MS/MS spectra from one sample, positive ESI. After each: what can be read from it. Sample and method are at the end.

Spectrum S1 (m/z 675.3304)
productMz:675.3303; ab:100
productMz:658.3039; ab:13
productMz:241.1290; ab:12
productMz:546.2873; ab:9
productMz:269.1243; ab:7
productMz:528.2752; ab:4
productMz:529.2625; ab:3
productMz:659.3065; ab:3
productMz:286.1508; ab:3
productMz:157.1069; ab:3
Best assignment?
Likely formula C27H46N8O12 ([M+H]+, ion C27H47N8O12+). Likely class: Polypeptides. RT 2.2 min.
Possible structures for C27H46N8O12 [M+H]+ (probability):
CC(C)CC(NC(=O)C(CCC(=O)O)NC(=O)C(N)CCCN=C(N)N)C(=O)NC(CCC(=O)O)C(=O)NC(CCC(=O)O)C(=O)O 0.16
CCC(C)C(NC(=O)C(CCC(=O)O)NC(=O)C(N)CCCNC(=N)N)C(=O)NC(CCC(=O)O)C(=O)NC(CCC(=O)O)C(=O)O (in silico) 0.05
not listed 0.79
Assigned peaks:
157.1069 = C6H13N4O+
241.1290 = C10H17N4O3+
286.1508 = C11H20N5O4+
546.2873 = C22H40N7O9+ (loss of C5H7NO3)
658.3039 = C27H44N7O12+ (loss of NH3)
675.3303 = C27H47N8O12+ (precursor)

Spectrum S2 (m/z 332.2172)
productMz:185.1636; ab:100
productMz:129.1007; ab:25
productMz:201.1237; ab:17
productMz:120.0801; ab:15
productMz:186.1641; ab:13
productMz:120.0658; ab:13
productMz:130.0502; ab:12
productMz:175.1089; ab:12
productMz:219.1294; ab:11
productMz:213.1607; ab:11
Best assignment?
Best ion formula, uncertain: C15H30N3O5+. RT 3.0 min.
Possible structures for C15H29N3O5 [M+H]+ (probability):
Leu-Val-Thr, CC(C)CC(N)C(=O)NC(C(=O)NC(C(=O)O)C(C)O)C(C)C 0.10
Ile-Val-Thr, CCC(C)C(N)C(=O)NC(C(=O)NC(C(=O)O)C(C)O)C(C)C 0.04
Val-Ile-Thr, CCC(C)C(NC(=O)C(N)C(C)C)C(=O)NC(C(=O)O)C(C)O 0.03
not listed 0.83
Assigned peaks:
120.0658 = C4H10NO3+
120.0801 = C8H10N+
130.0502 = C5H8NO3+
175.1089 = C10H13N3+•
185.1636 = C10H21N2O+ (loss of C5H9NO4)
201.1237 = C9H17N2O3+ (loss of C6H13NO2)

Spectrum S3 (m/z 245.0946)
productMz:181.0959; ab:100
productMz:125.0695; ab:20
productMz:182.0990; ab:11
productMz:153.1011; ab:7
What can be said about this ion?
[M+H]+ of C10H16N2O3S; a weak lead is Cyclo(L-Pro-OMet), C[S+]([O-])CCC1NC(=O)C2CCCN2C1=O or something close to it. Likely class: Carboxylic acids and derivatives. RT 2.9 min.
Possible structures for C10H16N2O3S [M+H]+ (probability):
Cyclo(L-Pro-OMet), C[S+]([O-])CCC1NC(=O)C2CCCN2C1=O 0.63
not listed 0.37
Assigned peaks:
153.1011 = C8H13N2O+ (loss of C2H4O2S)
181.0959 = C9H13N2O2+ (loss of CH4OS)

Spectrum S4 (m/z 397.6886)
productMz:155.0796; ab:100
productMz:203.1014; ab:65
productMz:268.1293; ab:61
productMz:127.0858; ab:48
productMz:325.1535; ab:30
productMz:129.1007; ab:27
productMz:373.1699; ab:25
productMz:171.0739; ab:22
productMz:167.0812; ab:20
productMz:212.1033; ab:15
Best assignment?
Formula: undetermined. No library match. RT 3.2 min.

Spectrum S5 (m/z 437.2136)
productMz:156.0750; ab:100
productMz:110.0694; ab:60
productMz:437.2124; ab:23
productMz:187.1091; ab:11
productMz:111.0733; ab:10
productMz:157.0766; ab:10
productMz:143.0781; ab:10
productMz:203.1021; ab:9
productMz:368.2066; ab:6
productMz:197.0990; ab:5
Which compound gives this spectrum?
Best ion formula, uncertain: C19H29N6O6+. This scan alone may not settle the call. RT 3.1 min.
Assigned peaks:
187.1091 = C11H13N3+•
437.2124 = C19H29N6O6+ (precursor)

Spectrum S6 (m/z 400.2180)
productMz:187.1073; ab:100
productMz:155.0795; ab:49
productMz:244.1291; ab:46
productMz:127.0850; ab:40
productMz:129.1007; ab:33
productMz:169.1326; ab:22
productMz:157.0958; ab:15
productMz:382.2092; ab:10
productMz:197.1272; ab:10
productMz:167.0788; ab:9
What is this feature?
Likely formula C17H29N5O6 ([M+H]+, ion C17H30N5O6+). Likely class: Polypeptides. RT 2.8 min.
Assigned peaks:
155.0795 = C5H9N5O+•
157.0958 = C7H13N2O2+
169.1326 = C9H17N2O+
187.1073 = C8H15N2O3+
197.1272 = C10H17N2O2+
244.1291 = C10H18N3O4+ (loss of C7H12N2O2)
382.2092 = C17H28N5O5+ (loss of H2O)

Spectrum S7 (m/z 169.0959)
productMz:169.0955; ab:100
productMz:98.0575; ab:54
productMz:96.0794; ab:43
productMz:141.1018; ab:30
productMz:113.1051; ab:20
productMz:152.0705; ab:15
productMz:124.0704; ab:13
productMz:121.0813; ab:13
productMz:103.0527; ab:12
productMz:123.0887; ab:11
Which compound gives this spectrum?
Ion formula C8H13N2O2+; adduct and structure open. This scan alone may not settle the call. RT 3.1 min.

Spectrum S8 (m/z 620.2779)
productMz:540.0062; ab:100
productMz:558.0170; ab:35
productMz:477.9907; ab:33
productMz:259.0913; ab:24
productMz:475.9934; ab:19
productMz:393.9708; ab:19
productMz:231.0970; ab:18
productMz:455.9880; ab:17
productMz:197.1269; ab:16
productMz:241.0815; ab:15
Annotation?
Likely formula C25H41N5O13 ([M+H]+, ion C25H42N5O13+). Much of the strong signal is not assigned to this ion. RT 2.8 min.

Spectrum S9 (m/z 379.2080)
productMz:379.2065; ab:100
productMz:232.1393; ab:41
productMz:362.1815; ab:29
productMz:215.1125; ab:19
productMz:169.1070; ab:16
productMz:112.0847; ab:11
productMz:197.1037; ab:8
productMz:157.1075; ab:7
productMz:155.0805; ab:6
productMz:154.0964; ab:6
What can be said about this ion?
Likely Arg-Gly-Phe, NC(N)=NCCCC(N)C(=O)NCC(=O)NC(Cc1ccccc1)C(=O)O or a close isomer (C17H26N6O4, [M+H]+). Likely class: Polypeptides. RT 2.3 min.
Possible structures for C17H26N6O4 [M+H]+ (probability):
Arg-Gly-Phe, NC(N)=NCCCC(N)C(=O)NCC(=O)NC(Cc1ccccc1)C(=O)O 0.72
not listed 0.28
Assigned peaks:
154.0964 = C7H12N3O+
155.0805 = C7H11N2O2+
157.1075 = C6H13N4O+
169.1070 = C7H13N4O+
215.1125 = C8H15N4O3+ (loss of C9H12N2O)
232.1393 = C8H18N5O3+ (loss of C9H9NO)
362.1815 = C17H24N5O4+ (loss of NH3)
379.2065 = C17H27N6O4+ (precursor)

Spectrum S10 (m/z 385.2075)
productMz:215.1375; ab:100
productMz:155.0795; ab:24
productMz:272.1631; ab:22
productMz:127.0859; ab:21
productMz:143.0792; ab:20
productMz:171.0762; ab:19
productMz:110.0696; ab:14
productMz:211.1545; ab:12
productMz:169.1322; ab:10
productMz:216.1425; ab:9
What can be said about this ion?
Best ion formula, uncertain: C17H29N4O6+. RT 2.7 min.
Assigned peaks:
127.0859 = C6H11N2O+
169.1322 = C9H17N2O+
171.0762 = C7H11N2O3+
211.1545 = C10H19N4O+ (loss of C7H10O5)
215.1375 = C10H19N2O3+ (loss of C7H10N2O3)
272.1631 = C15H20N4O+•

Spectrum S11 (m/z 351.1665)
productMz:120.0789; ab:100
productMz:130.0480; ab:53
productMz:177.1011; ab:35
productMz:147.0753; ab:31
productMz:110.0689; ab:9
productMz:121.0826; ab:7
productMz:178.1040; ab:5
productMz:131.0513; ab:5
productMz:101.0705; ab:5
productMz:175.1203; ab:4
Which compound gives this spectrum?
Ion formula C16H23N4O5+; adduct and structure open. RT 2.7 min.
Assigned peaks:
101.0705 = C4H9N2O+
147.0753 = C5H11N2O3+
177.1011 = C10H13N2O+ (loss of C6H10N2O4)

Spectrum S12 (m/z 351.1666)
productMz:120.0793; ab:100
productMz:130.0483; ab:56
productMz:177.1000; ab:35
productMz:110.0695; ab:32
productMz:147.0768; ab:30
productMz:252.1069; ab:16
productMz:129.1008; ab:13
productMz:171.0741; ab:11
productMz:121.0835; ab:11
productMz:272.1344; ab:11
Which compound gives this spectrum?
[M+H]+ of C16H22N4O5; a weak lead is Gly-Phe-Gln, NCC(=O)NC(Cc1ccccc1)C(=O)NC(CCC(N)=O)C(=O)O or something close to it. RT 2.8 min.
Possible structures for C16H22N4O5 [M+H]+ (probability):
Gly-Phe-Gln, NCC(=O)NC(Cc1ccccc1)C(=O)NC(CCC(N)=O)C(=O)O 0.35
not listed 0.65
Assigned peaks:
120.0793 = C8H10N+
129.1008 = C6H13N2O+
147.0768 = C5H11N2O3+
272.1344 = C12H20N2O5+•

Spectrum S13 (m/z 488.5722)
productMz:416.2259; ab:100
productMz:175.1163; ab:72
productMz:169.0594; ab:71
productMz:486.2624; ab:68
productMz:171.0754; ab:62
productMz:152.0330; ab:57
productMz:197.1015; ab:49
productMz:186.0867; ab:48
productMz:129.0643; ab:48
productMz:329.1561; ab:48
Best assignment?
Fragments with one fitting formula: 171.0754 C7H11N2O3+. Formula: undetermined. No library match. RT 2.2 min.

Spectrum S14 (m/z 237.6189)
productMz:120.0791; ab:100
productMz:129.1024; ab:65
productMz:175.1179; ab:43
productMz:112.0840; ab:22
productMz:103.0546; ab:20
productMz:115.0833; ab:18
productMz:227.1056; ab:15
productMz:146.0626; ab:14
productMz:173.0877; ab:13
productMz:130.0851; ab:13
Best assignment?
Formula: undetermined. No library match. RT 2.3 min.

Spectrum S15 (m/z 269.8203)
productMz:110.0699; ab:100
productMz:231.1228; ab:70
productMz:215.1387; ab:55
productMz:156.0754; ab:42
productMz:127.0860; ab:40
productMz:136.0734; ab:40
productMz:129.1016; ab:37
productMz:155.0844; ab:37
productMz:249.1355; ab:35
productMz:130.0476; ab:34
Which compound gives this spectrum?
Formula: undetermined. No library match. RT 2.1 min.

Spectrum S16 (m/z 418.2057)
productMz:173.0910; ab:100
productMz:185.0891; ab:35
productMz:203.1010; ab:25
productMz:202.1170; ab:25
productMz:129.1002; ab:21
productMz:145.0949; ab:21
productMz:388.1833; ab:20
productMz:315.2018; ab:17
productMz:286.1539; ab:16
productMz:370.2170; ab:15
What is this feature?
Fragments with one fitting formula: 173.0910 C7H13N2O3+. Formula: undetermined. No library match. RT 3.1 min.

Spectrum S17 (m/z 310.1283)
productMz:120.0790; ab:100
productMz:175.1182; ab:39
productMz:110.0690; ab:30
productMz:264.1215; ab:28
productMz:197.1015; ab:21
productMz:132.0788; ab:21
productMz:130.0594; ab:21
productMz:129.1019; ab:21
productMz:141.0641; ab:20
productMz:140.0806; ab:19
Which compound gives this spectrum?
Best ion formula, uncertain: C15H20NO6+. This scan alone may not settle the call. RT 2.9 min.

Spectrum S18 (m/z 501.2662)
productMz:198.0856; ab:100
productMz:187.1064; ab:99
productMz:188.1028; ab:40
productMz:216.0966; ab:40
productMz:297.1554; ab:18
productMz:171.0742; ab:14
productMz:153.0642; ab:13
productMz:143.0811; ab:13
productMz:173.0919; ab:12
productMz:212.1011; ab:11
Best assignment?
Best ion formula, uncertain: C21H37N6O8+. RT 2.8 min.
Assigned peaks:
143.0811 = C6H11N2O2+
153.0642 = C5H7N5O+•
171.0742 = C5H9N5O2+•
173.0919 = C7H13N2O3+
187.1064 = C8H15N2O3+
188.1028 = C7H14N3O3+
216.0966 = C8H14N3O4+
297.1554 = C13H21N4O4+

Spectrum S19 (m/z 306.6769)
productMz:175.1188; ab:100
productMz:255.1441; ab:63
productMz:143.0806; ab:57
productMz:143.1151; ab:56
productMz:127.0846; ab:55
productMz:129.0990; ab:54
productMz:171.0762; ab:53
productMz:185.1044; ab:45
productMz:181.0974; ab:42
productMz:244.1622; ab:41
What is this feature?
Formula: undetermined. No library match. RT 3.0 min.

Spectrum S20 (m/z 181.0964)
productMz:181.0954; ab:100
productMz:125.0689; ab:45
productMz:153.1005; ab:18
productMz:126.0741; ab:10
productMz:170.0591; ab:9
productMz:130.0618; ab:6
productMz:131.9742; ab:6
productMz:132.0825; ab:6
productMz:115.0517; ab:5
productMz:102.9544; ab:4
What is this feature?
Best ion formula, uncertain: C9H13N2O2+. This scan alone may not settle the call. RT 2.9 min.

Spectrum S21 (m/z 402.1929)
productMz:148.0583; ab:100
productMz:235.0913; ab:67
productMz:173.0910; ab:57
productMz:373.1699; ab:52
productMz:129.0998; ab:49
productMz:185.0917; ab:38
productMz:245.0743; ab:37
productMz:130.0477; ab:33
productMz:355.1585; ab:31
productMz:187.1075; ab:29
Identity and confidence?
Fragments with one fitting formula: 173.0910 C7H13N2O3+. Formula: undetermined. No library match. RT 2.6 min.

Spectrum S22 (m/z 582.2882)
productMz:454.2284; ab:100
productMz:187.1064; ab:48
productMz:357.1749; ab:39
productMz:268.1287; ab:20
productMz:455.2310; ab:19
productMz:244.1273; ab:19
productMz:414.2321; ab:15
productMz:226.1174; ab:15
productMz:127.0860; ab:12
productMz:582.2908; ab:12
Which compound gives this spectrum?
Likely formula C25H39N7O9 ([M+H]+, ion C25H40N7O9+). RT 2.4 min.
Possible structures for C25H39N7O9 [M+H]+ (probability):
CC(N)C(=O)NCC(=O)N1CCCC1C(=O)N1CC(O)CC1C(=O)NCC(=O)N1CCCC1C(=O)NC(C)C(=O)O (in silico) 0.16
not listed 0.84
Assigned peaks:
127.0860 = C6H11N2O+
187.1064 = C8H15N2O3+
226.1174 = C10H16N3O3+
357.1749 = C15H25N4O6+
414.2321 = C18H32N5O6+ (loss of C7H8N2O3)
454.2284 = C20H32N5O7+ (loss of C5H8N2O2)
582.2908 = C25H40N7O9+ (precursor)

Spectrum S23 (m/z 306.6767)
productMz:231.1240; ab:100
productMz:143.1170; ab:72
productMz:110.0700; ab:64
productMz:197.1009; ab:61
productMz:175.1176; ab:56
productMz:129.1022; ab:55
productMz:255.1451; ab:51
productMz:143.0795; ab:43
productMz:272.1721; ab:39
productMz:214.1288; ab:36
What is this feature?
Formula: undetermined. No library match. RT 3.2 min.

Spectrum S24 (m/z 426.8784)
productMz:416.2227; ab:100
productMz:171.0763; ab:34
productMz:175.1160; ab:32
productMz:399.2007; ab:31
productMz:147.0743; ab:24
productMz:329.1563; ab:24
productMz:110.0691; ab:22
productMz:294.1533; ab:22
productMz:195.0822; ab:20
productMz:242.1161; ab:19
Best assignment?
Formula: undetermined. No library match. RT 2.7 min.

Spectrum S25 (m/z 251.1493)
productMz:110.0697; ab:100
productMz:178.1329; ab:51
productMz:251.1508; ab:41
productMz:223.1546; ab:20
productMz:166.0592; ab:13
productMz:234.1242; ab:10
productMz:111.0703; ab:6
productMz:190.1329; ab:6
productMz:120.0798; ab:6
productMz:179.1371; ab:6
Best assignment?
Ion formula C12H19N4O2+; adduct and structure open. RT 2.5 min.

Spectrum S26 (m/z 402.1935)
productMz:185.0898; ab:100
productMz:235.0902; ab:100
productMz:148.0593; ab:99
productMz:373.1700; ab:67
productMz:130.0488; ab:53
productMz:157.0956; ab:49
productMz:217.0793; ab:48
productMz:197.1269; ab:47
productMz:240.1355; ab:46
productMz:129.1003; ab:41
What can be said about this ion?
Fragments with one fitting formula: 130.0488 C5H8NO3+. Formula: undetermined. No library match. RT 2.6 min.

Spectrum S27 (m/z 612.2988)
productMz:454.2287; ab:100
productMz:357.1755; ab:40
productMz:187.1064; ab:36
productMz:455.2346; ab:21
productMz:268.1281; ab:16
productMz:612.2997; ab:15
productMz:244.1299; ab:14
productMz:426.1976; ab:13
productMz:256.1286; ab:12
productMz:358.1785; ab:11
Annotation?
Best ion formula, uncertain: C26H42N7O10+. RT 2.6 min.
Assigned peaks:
187.1064 = C8H15N2O3+
426.1976 = C18H28N5O7+ (loss of C8H14N2O3)
454.2287 = C20H32N5O7+ (loss of C6H10N2O3)
612.2997 = C26H42N7O10+ (precursor)

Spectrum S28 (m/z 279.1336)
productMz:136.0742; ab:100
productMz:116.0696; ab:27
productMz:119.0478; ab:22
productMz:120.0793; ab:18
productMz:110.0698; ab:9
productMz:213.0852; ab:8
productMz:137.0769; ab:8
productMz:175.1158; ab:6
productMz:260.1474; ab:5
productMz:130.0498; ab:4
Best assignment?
Likely tyrosyl-proline, NC(Cc1ccc(O)cc1)C(=O)N1CCCC1C(=O)O or a close isomer (C14H18N2O4, [M+H]+). Likely class: Carboxylic acids and derivatives. This scan alone may not settle the call. RT 2.9 min.
Possible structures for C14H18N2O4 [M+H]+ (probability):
tyrosyl-proline, NC(Cc1ccc(O)cc1)C(=O)N1CCCC1C(=O)O 0.45
not listed 0.55
Assigned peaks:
116.0696 = C5H10NO2+ (loss of C9H9NO2)
119.0478 = C8H7O+ (loss of C6H12N2O3)
130.0498 = C5H8NO3+ (loss of C9H11NO)
136.0742 = C8H10NO+ (loss of C6H9NO3)
213.0852 = C9H13N2O4+ (loss of C5H6)

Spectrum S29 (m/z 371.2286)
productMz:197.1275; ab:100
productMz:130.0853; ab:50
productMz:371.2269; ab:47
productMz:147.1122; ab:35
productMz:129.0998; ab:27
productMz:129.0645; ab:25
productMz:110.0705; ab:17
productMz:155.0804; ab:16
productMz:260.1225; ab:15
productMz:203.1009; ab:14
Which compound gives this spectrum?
Likely formula C17H30N4O5 ([M+H]+, ion C17H31N4O5+). RT 2.8 min.
Possible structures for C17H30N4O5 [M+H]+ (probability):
Pyroglutamylisoleucyllysine, CCC(C)C(NC(=O)C1CCC(=O)N1)C(=O)NC(CCCCN)C(=O)O 0.12
PyroGlu-Leu-Lys, CC(C)CC(NC(=O)C1CCC(=O)N1)C(=O)NC(CCCCN)C(=O)O 0.11
not listed 0.77
Assigned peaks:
110.0705 = C5H8N3+
129.0645 = C5H9N2O2+
130.0853 = C6H12NO2+
147.1122 = C6H15N2O2+
155.0804 = C7H11N2O2+
197.1275 = C10H17N2O2+ (loss of C7H14N2O3)
203.1009 = C8H15N2O4+ (loss of C9H16N2O)
260.1225 = C10H18N3O5+ (loss of C7H13N)
371.2269 = C17H31N4O5+ (precursor)

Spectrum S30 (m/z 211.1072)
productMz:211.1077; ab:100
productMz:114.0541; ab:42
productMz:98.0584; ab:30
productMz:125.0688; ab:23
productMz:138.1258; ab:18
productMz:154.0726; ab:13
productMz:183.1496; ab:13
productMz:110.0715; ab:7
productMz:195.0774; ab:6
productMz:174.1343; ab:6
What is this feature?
Best ion formula, uncertain: C10H15N2O3+. This scan alone may not settle the call. RT 2.8 min.

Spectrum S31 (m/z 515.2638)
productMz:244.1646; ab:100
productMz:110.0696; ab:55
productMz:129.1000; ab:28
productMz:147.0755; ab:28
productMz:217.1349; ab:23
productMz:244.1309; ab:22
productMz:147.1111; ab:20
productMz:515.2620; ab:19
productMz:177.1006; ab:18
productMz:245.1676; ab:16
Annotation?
Fragments with one fitting formula: 147.0755 C5H11N2O3+. Formula: undetermined. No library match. RT 2.6 min.

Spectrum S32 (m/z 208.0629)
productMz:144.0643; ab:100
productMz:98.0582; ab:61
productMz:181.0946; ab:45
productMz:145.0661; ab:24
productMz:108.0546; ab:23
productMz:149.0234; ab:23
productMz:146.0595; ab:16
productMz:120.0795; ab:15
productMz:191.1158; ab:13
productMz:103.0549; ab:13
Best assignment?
Best ion formula, uncertain: C7H14NO4S+. This scan alone may not settle the call. RT 2.6 min.

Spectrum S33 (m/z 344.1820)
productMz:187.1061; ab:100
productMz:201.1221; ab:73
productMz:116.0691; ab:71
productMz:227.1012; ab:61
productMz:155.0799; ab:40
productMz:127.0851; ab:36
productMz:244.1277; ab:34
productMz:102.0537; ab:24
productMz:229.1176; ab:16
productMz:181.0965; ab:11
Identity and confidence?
Best ion formula, uncertain: C15H26N3O6+. RT 2.1 min.
Assigned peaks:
102.0537 = C4H8NO2+
181.0965 = C9H13N2O2+ (loss of C6H13NO4)
187.1061 = C8H15N2O3+ (loss of C7H11NO3)
201.1221 = C9H17N2O3+ (loss of C6H9NO3)
227.1012 = C10H15N2O4+ (loss of C5H11NO2)
229.1176 = C10H17N2O4+ (loss of C5H9NO2)
244.1277 = C10H18N3O4+ (loss of C5H8O2)

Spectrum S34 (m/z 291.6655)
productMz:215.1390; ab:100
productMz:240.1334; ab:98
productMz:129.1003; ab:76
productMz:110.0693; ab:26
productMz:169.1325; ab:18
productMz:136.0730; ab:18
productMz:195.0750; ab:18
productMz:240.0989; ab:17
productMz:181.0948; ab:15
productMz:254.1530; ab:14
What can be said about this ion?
Formula: undetermined. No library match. RT 3.0 min.

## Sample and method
Sample origin: Staphylococcus aureus
Instrument: maXis
Study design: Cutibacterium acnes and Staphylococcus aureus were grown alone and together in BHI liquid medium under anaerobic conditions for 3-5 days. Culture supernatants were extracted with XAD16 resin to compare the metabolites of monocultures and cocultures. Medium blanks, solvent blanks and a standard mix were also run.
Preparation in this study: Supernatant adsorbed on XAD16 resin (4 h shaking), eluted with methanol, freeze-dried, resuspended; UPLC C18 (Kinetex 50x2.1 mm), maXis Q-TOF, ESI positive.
Sample metadata: medium: BHI liquid medium; strain: JE2; method: C18 reversed phase, ESI positive, maXis Q-TOF; treatment: monoculture; material: culture supernatant XAD16 extract; setting: anaerobic culture
Study: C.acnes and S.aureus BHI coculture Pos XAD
